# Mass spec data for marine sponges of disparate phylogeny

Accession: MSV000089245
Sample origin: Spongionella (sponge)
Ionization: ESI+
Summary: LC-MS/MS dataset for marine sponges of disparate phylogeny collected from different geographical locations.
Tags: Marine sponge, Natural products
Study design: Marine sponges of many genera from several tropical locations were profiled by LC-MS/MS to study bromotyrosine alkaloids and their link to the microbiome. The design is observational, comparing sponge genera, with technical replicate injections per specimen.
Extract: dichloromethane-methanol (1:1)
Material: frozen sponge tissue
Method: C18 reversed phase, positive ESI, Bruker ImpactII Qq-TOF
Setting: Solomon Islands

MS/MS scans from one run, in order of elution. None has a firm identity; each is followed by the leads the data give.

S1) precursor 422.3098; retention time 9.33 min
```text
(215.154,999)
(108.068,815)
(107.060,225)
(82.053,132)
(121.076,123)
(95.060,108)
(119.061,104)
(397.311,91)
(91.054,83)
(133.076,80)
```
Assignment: By mass alone: 95.060 C5H7N2+, 91.054 C7H7+.

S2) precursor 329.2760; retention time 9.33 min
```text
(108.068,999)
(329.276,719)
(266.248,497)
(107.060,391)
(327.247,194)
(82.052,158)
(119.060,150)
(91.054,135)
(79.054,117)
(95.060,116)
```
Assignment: By mass alone: 95.060 C5H7N2+, 91.054 C7H7+, 79.054 C6H7+.

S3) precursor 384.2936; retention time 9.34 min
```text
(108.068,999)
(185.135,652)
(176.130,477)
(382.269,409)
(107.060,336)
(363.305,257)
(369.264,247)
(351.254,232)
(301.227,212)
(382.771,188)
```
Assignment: By mass alone: 107.060 C6H7N2+.

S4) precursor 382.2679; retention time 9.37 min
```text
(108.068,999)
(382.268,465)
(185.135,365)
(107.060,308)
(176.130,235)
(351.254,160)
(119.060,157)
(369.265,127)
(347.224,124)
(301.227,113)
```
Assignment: By mass alone: 107.060 C6H7N2+.

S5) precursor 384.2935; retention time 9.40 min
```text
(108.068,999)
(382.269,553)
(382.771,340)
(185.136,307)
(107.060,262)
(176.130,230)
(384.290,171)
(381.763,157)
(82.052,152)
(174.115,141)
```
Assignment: Unknown.

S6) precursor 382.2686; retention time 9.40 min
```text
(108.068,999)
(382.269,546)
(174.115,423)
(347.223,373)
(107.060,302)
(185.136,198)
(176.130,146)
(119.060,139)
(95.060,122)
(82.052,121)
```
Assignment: By mass alone: 119.060 C7H7N2+, 107.060 C6H7N2+, 95.060 C5H7N2+.

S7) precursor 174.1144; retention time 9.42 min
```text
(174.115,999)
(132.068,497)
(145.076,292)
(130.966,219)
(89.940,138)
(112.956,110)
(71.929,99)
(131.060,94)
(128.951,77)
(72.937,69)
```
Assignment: By mass alone: 131.060 C8H7N2+.

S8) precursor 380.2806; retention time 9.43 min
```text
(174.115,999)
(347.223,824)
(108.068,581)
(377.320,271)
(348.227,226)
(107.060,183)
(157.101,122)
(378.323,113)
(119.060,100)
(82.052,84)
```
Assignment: By mass alone: 157.101 C12H13+, 119.060 C7H7N2+, 107.060 C6H7N2+.

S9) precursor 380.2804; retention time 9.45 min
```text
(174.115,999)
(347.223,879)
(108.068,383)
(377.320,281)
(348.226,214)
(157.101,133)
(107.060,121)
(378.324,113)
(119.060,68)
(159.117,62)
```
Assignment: By mass alone: 159.117 C12H15+, 157.101 C12H13+.

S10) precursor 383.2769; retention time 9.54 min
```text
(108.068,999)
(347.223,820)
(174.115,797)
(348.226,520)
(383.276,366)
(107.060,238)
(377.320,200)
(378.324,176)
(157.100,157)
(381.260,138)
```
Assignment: Unknown.

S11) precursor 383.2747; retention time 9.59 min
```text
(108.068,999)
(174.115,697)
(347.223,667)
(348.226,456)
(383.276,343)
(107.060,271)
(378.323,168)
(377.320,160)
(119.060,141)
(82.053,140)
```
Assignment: Not annotated.

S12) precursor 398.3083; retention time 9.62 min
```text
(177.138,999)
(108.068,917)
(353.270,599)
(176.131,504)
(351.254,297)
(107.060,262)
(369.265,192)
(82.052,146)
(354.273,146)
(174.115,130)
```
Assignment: By mass alone: 107.060 C6H7N2+.

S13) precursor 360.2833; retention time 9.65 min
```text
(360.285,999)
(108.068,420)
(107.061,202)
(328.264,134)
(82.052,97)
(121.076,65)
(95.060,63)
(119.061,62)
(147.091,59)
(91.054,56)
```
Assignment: By mass alone: 91.054 C7H7+.

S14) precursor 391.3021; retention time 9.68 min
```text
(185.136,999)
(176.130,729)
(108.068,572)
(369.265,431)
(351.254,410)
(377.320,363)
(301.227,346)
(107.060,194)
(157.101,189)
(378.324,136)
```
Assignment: By mass alone: 157.101 C12H13+.

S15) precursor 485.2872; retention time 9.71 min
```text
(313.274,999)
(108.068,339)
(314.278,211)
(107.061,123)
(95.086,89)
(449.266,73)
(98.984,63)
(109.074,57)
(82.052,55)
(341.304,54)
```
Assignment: Tentatively the lipid LPG 16:0 (C22H45O9P, [M+H]+). (p = 0.53).
Peaks: 449.266 C22H42O7P+ loss of 2 H2O; 341.304 C21H41O3+ loss of CH5O6P; 313.274 C19H37O3+ loss of C3H9O6P; 98.984 H4O4P+; 95.086 C7H11+
